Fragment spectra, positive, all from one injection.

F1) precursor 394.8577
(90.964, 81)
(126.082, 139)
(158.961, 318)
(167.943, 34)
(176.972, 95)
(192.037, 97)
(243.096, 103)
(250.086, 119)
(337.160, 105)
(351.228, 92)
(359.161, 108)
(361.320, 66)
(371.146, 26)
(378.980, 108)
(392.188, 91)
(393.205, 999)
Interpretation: Reads as inorganic or metal-containing ion. This scan alone may not settle the call. Confidence 0.77. Eluted at 9.6 min.

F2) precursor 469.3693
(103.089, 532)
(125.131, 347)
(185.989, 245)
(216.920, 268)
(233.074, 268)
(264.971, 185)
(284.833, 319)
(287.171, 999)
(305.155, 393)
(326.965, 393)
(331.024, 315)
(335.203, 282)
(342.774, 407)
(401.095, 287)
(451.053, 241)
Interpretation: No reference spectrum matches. Formula: undetermined. Fragments with one fitting formula: 125.131 C9H17+, 103.089 C4H11N2O+. Eluted at 9.5 min.

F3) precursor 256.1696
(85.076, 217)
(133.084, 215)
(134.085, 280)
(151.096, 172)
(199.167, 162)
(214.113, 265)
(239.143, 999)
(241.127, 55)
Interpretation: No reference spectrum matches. Candidate ion formulas, none certain: C10H27NO4P+, score 0.18; C17H22NO+, score 0.09. Neutral losses: NH3 to 239.143. Eluted at 9.3 min.

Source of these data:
Source: Homo sapiens
Acquired on: maXis
Clinical group: healthy
Extract: ethanol-water 1:1
Method: C18 reverse phase, ESI positive, maXis
Material: facial skin swab
Project: Shiseido skin samples
Keywords: skin, beauty products
Repository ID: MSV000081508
